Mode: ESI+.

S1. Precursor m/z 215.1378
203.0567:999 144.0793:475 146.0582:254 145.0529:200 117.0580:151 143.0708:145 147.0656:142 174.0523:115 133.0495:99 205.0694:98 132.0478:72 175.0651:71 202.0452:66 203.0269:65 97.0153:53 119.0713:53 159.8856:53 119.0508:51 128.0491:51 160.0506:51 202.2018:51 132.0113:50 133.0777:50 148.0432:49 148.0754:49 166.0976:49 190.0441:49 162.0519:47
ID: Tentative composition C10H19N2O3+. This scan alone may not settle the call. Much of the strong signal is not assigned to this ion. Elutes at 1.8 min.

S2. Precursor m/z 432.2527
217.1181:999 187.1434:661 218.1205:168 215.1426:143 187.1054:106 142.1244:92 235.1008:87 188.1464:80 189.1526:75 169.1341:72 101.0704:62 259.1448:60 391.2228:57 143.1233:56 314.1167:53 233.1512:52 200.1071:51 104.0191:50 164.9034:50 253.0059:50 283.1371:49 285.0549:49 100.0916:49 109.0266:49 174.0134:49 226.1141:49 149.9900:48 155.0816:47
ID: By mass alone: 169.1341 C9H17N2O+, 101.0704 C4H9N2O+. Elutes at 1.9 min.

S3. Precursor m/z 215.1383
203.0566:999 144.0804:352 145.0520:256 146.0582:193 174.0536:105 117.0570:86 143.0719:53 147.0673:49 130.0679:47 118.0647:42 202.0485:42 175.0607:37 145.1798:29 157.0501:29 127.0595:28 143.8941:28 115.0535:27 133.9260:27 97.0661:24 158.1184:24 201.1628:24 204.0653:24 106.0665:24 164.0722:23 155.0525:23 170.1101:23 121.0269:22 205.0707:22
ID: Tentative composition C10H19N2O3+. This scan alone may not settle the call. Much of the strong signal is not assigned to this ion. Elutes at 2.0 min.

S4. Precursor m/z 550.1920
256.0957:999[C15H14NO3+] 307.1621:273 355.1825:220 550.1873:195[C26H32NO12+ precursor] 257.0974:187 164.1027:142 266.1220:119[C10H20NO7+] 341.1781:107 173.0907:97 488.1575:89[C24H26NO10+ (loss of C2H6O2)] 337.1044:86[C20H17O5+] 168.0888:77 230.1377:71[C11H20NO4+] 373.1887:71 457.4260:70 259.0902:69 267.0435:69 535.6438:67 467.4968:65 488.3188:65 181.0686:64 188.9794:64 237.0460:64 391.1986:64 361.1834:63 443.9357:61 245.0621:59 276.1466:59
ID: Tentative composition C26H32NO12+. This scan alone may not settle the call. (p = 0.77). Elutes at 2.0 min.

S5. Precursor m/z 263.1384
120.0802:999[C8H10N+] 116.0706:457[C5H10NO2+] 188.0689:407[C11H10NO2+ (loss of C3H9NO)] 103.0532:322[C8H7+] 170.0599:252[C11H8NO+ (loss of C3H11NO2)] 121.0843:249 146.0603:189[C9H8NO+] 144.0804:182[C10H10N+] 118.0610:181 142.0647:178[C10H8N+] 159.0863:172 132.0792:111 261.1313:101 261.0973:91 110.0713:88 171.0596:78 127.0145:76[C4H3N2O3+] 178.8795:76 196.1065:71 140.0504:70 171.0969:70 115.0582:69 172.0629:69 180.1526:68 83.0391:67 145.0267:67 246.1417:67 123.0825:65
ID: Tentative composition C14H19N2O3+. Class: Carboxylic acids and derivatives. (p = 0.53). Elutes at 2.0 min.

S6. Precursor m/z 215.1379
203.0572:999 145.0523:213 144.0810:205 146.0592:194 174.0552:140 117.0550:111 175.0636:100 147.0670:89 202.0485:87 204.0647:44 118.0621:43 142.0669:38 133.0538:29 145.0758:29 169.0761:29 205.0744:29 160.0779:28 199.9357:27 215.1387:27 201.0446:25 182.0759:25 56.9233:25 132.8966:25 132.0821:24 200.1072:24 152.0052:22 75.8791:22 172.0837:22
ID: Tentative composition C10H19N2O3+. This scan alone may not settle the call. Much of the strong signal is not assigned to this ion. Elutes at 2.0 min.

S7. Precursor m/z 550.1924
256.0964:999[C15H14NO3+] 550.1862:186[C26H32NO12+ precursor] 257.0980:141 307.1662:132 355.1878:117[C22H27O4+] 258.0973:114[C11H16NO6+] 341.1765:108 356.1934:92 323.1432:73[C24H19O+] 244.1267:65 266.1276:65 373.1971:63 122.0285:62 201.1242:62 249.1002:61 372.1479:60 493.9906:60 187.0921:59 341.0468:59 128.1078:56[C7H14NO+] 194.0856:56 230.1376:56[C11H20NO4+] 370.6629:56 385.0513:56 141.9339:54 337.1746:54 144.0693:53 185.0599:53[C12H9O2+]
ID: Tentative composition C26H32NO12+. (p = 0.79). Elutes at 2.0 min.

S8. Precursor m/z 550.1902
256.0958:999[C15H14NO3+] 550.1942:229[C26H32NO12+ precursor] 257.0994:172 307.1637:110 355.1879:106[C22H27O4+] 313.1466:89[C12H25O9+] 331.1677:87[C23H23O2+] 147.0695:84 266.1153:82[C17H16NO2+] 168.0674:74 308.2192:73 116.0713:69[C5H10NO2+] 221.0534:67 329.9750:65 349.0738:64[C13H17O11+] 391.2189:64 246.1166:63 197.1404:62 212.1268:62[C11H18NO3+] 211.1368:61 300.1812:61[C15H26NO5+] 438.2251:61 244.1266:59 248.2510:59 187.1124:58[C13H15O+] 496.2708:58 231.0586:57 417.2646:57
ID: Tentative composition C26H32NO12+. This scan alone may not settle the call. (p = 0.77). Elutes at 2.1 min.

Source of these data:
Listed for the study as a whole: Homo sapiens, Rattus norvegicus
Instrument: maXis
Preparation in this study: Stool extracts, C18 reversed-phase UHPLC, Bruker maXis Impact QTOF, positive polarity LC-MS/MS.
Material: stool
Method: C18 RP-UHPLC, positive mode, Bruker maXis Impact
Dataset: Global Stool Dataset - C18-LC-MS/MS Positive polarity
Keywords: Stool
